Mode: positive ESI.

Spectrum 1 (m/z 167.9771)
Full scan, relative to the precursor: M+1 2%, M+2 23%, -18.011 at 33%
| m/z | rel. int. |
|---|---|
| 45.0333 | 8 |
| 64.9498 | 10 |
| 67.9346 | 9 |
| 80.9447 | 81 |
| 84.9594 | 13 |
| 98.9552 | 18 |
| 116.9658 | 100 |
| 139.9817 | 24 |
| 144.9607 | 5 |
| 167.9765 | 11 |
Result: Reads as inorganic or metal-containing ion. (p = 0.80). Observed at 6.0 min. Collision energy 35.

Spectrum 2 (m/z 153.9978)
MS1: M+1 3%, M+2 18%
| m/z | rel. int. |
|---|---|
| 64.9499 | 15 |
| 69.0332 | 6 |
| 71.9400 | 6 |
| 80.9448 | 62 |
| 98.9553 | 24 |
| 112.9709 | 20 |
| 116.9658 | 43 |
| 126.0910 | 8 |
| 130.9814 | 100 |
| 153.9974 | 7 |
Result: Reads as inorganic or metal-containing ion. (p = 0.80). Observed at 6.0 min. Collision energy 35.

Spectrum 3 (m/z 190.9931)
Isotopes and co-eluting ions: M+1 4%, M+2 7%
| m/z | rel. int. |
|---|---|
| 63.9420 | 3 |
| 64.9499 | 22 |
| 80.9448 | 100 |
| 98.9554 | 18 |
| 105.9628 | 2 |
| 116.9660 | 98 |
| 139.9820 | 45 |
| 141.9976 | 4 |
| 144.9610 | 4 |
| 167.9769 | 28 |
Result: Reads as inorganic or metal-containing ion. (p = 0.80). Observed at 6.0 min. Collision energy 35.

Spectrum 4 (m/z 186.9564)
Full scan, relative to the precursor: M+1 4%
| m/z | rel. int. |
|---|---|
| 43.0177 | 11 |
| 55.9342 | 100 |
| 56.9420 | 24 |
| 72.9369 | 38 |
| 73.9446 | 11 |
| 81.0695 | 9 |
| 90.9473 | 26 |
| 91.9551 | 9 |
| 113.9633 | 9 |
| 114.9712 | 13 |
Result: Reads as inorganic or metal-containing ion. (p = 0.80). Observed at 6.0 min. Collision energy 35.

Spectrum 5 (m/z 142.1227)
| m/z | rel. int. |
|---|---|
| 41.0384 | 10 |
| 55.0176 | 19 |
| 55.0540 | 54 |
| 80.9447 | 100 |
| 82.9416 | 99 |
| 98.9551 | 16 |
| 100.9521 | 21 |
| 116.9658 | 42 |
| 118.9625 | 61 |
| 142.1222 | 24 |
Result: Composition C8H16NO+; not identified further. Some main peaks are unassigned, so the spectrum may be mixed. The spectrum may be mixed. Observed at 6.0 min. Collision energy 35.

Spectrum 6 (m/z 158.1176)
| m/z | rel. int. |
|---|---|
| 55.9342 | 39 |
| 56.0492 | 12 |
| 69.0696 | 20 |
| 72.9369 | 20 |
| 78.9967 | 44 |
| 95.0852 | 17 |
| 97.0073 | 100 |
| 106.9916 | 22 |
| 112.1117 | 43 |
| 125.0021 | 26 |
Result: Best ion formula, uncertain: C8H16NO2+. Some main peaks are unassigned, so the spectrum may be mixed. The spectrum may be mixed. Observed at 6.0 min. Collision energy 35.

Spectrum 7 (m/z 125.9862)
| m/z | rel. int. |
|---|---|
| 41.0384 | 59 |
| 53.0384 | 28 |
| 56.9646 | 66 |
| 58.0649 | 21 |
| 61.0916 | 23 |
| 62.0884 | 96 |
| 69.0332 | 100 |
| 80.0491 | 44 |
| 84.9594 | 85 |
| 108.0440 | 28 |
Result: No confident formula. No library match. The spectrum may be mixed. Observed at 6.0 min. Collision energy 35.

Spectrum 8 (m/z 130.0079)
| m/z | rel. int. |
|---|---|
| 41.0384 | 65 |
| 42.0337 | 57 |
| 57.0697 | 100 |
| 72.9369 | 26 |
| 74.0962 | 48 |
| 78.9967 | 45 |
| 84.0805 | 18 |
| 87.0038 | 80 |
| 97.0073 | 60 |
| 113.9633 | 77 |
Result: Small ions: 42.0337 C2H4N+. No confident formula. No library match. The spectrum may be mixed. Observed at 6.0 min. Collision energy 35.

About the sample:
Species: Homo sapiens
MS platform: Thermo Orbitrap Fusion Lumos Tribrid
Material: bone marrow serum
Time: day 28 after CAR T infusion
Treatment: CD19 CAR T cell therapy
Method: reversed-phase positive
Clinical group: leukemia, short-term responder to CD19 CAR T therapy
Sample metadata: outcome: Short term responders
Dataset: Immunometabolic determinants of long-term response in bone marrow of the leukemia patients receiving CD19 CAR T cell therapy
